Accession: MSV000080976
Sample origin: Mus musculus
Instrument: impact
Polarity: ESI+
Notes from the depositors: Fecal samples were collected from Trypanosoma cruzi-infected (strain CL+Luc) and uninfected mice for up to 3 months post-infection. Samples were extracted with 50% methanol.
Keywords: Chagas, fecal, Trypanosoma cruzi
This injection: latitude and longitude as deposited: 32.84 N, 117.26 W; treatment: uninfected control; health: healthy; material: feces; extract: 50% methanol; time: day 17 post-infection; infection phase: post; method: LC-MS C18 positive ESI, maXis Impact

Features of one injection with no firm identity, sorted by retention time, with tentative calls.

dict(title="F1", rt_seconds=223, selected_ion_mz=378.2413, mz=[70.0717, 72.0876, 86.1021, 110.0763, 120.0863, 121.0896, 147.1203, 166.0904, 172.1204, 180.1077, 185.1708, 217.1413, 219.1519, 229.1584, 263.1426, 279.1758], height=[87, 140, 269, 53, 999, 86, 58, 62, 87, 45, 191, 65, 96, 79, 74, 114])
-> Best ion formula, uncertain: C20H32N3O4+. A better scan would help confirm this. Some main peaks are unassigned, so the spectrum may be mixed.

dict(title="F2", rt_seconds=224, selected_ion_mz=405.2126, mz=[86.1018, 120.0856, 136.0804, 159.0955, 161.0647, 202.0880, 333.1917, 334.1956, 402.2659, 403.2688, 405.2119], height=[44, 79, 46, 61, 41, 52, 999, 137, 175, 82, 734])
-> Likely formula C17H34O9 ([M+Na]+, ion C17H34NaO9+). Estimated probability 0.82.
Chance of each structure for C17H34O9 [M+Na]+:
CCOCCOCCOCCOCCOCCOCCOCCC(=O)O: 24%
none of these: 76%

dict(title="F3", rt_seconds=225, selected_ion_mz=549.2943, mz=[86.1027, 100.0815, 116.0763, 120.0860, 144.1071, 146.0862, 147.0892, 239.1796, 240.1828, 241.1579, 259.1693, 260.1722, 263.1432, 264.1458, 267.1739, 287.1640, 288.1682, 434.2318], height=[65, 134, 306, 232, 50, 999, 79, 290, 44, 56, 720, 116, 514, 93, 119, 386, 60, 50], ion=["", "", "", "", "", "", "", "C18H23+", "", "", "", "", "", "", "", "", "", "C22H32N3O6+"])
-> Best ion formula, uncertain: C27H41N4O8+. Estimated probability 0.63.

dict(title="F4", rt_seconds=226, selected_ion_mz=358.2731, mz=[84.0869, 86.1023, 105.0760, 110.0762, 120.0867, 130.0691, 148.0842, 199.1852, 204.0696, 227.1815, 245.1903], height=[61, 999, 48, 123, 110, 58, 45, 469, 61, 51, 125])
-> Best ion formula, uncertain: C18H36N3O4+. Some main peaks are unassigned, so the spectrum may be mixed.

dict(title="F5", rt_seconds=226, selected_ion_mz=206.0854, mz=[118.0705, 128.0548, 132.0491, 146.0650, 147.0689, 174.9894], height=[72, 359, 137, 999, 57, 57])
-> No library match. Formula candidates: C8H16NO3S+ (60% of fragment height). Top candidate: [M+H]+ of C8H15NO3S. Assuming C8H16NO3S+: main product ions: 146.0650 C6H12NOS+, 132.0491 C5H10NOS+, 128.0548 C6H10NS+, 118.0705 C5H12NS+. Precursor loses C2H4O2 to 146.0650.

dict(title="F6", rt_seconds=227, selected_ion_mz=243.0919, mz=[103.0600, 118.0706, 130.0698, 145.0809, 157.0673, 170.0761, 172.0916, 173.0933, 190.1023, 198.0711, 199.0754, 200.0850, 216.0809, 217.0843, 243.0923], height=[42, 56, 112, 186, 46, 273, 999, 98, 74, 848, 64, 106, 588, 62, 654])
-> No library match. Formula candidates: C9H15N4O2S+ (79% of fragment height). Top candidate: [M+H]+ of C9H14N4O2S. Assuming C9H15N4O2S+: fragments: 216.0809 C8H14N3O2S+, 200.0850 C8H14N3OS+, 198.0711 C8H12N3OS+, 172.0916 C7H14N3S+, 170.0761 C7H12N3S+, 145.0809 C6H13N2S+, 130.0698 C6H12NS+, 118.0706 C5H12NS+. Precursor loses HCN to 216.0809, HNCO to 200.0850, CH3NO to 198.0711.

dict(title="F7", rt_seconds=227, selected_ion_mz=331.1759, mz=[137.1001, 241.1997, 251.1849, 259.1558, 260.1596, 269.1937, 287.2028, 331.1762], height=[43, 71, 76, 999, 110, 94, 83, 976], ion=["", "", "", "C13H23O5+", "", "", "", "precursor"])
-> Best ion formula, uncertain: C16H27O7+. The call may need more than this one scan. Estimated probability 0.51.

dict(title="F8", rt_seconds=232, selected_ion_mz=481.2596, mz=[85.0347, 86.1011, 110.0758, 116.0765, 120.0863, 126.0260, 136.0806, 137.0652, 144.1070, 149.1353, 156.0818, 167.1480, 173.1351, 187.1473, 188.1515, 221.1324, 225.1643, 231.1630, 269.1774, 279.1740, 297.1742, 302.1436, 320.1544, 355.2622, 356.2466, 357.2519, 479.2857, 481.2597], height=[233, 126, 199, 115, 580, 444, 112, 158, 165, 174, 145, 136, 225, 228, 132, 157, 209, 310, 199, 169, 122, 176, 125, 106, 953, 189, 133, 999], ion=["", "", "", "", "C5H14NS+", "", "C5H14NOS+", "C5H13O2S+", "", "", "C11H10N+", "", "C13H17+", "", "", "", "C17H21+", "", "C15H25O4+", "C12H27N2O3S+", "", "C14H24NO4S+", "C14H26NO5S+", "C19H35N2O4+", "C19H34NO5+", "", "", "precursor"])
-> Likely formula C21H40N2O8S ([M+H]+, ion C21H41N2O8S+). Class: Fatty Acyls. A better scan would help confirm this. Estimated probability 0.88.
Chance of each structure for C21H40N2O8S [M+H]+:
C[N+](C)(C)CC(CC(=O)[O-])OC(=O)CCCCCCCCCCC(=O)NCCS(=O)(=O)O (in silico): 18%
none of these: 82%

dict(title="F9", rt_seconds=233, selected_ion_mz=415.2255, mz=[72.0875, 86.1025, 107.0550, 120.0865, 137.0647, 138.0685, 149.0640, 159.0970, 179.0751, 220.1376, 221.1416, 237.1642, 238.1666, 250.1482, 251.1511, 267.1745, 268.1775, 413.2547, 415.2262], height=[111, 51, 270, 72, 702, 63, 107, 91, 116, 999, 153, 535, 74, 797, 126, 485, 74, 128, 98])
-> Likely formula C23H30N2O5 ([M+H]+, ion C23H31N2O5+). Some main peaks are unassigned, so the spectrum may be mixed.

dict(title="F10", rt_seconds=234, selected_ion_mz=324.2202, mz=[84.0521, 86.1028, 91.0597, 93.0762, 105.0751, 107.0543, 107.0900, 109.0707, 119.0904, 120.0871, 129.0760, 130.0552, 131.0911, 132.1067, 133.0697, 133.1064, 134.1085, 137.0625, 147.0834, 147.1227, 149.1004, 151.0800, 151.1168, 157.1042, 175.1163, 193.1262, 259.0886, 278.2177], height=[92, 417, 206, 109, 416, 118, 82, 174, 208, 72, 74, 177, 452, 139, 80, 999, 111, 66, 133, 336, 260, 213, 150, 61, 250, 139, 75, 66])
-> Best ion formula, uncertain: C18H30NO4+. Some main peaks are unassigned, so the spectrum may be mixed.

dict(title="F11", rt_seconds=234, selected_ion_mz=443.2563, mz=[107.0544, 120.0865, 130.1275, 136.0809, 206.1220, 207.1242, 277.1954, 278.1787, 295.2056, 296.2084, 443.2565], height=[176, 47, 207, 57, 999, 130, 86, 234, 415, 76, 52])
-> Best ion formula, uncertain: C25H35N2O5+. A better scan would help confirm this. Some main peaks are unassigned, so the spectrum may be mixed.

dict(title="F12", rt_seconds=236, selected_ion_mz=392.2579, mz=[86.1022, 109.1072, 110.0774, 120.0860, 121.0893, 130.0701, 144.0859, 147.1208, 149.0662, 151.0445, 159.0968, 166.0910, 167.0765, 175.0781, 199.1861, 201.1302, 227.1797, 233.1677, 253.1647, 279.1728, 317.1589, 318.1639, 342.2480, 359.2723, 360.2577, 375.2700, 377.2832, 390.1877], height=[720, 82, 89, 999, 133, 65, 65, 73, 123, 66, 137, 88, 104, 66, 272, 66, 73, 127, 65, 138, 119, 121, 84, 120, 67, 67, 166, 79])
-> Best ion formula, uncertain: C21H34N3O4+. Some main peaks are unassigned, so the spectrum may be mixed.

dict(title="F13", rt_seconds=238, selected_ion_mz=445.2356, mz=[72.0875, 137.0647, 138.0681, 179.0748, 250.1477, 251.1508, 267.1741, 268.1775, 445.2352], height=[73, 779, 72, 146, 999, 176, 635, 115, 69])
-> [M+H]+ of C24H32N2O6; best candidate, uncertain: JBIR-94, COc1cc(CCC(=O)NCCCCNC(=O)CCc2ccc(O)c(OC)c2)ccc1O. Class: Phenols. Estimated probability 0.67.
Chance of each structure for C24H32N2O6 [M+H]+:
JBIR-94, COc1cc(CCC(=O)NCCCCNC(=O)CCc2ccc(O)c(OC)c2)ccc1O: 67%
none of these: 33%

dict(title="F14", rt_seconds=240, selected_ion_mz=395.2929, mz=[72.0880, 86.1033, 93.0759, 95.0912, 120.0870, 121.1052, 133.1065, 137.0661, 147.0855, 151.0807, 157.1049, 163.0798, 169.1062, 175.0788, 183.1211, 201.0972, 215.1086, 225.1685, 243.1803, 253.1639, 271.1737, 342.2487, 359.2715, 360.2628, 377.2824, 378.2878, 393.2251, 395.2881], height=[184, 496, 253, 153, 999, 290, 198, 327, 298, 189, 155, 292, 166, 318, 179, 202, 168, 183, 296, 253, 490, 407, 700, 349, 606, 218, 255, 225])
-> Likely formula C22H38N2O4 ([M+H]+, ion C22H39N2O4+). Some main peaks are unassigned, so the spectrum may be mixed.

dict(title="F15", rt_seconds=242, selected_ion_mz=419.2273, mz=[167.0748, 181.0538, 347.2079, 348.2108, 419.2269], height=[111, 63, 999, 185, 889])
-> Likely formula C18H36O9 ([M+Na]+, ion C18H36NaO9+). Class: Carboxylic acids and derivatives. Estimated probability 0.86.
Chance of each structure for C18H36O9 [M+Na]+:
CCCOCCOCCOCCOCCOCCOCCOCCC(=O)O: 6%
O=C(O)CCOCCCOCCCOCCCOCCCOCC(O)CO (in silico): 4%
CC(C)OCCOCCOCCOCCOCCOCCOCCC(=O)O: 4%
COCCOCCOCCOCCOCCCOCCCOCCC(=O)O (in silico): 3%
none of these: 83%

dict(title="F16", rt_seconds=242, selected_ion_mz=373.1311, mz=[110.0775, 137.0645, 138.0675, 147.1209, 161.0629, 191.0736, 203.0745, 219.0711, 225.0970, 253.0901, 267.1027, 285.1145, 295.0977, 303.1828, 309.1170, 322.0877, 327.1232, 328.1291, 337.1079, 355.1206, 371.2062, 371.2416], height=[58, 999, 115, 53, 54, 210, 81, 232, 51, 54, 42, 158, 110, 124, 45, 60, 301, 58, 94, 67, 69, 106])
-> Best ion formula, uncertain: C20H21O7+. A better scan would help confirm this.

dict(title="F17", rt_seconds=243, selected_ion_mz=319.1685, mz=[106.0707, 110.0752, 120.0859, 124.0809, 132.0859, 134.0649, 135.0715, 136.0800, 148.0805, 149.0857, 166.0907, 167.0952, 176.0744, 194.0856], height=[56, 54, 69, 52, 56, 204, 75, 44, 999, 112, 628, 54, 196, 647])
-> Best ion formula, uncertain: C17H23N2O4+. A better scan would help confirm this. Some main peaks are unassigned, so the spectrum may be mixed.

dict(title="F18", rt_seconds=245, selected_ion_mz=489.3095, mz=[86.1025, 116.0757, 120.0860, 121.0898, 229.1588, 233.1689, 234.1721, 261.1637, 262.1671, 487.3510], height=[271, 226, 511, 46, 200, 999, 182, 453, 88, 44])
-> Likely formula C26H40N4O5 ([M+H]+, ion C26H41N4O5+). Some main peaks are unassigned, so the spectrum may be mixed.

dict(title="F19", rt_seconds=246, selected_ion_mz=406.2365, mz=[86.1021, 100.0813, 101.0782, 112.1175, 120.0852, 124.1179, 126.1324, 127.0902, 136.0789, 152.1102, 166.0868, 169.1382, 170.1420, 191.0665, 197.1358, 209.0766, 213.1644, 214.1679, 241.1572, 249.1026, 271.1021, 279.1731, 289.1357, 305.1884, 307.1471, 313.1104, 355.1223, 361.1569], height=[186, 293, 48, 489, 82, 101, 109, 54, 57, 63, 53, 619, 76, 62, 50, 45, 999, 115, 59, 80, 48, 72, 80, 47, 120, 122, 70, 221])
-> Best ion formula, uncertain: C21H32N3O5+. A better scan would help confirm this. Some main peaks are unassigned, so the spectrum may be mixed.
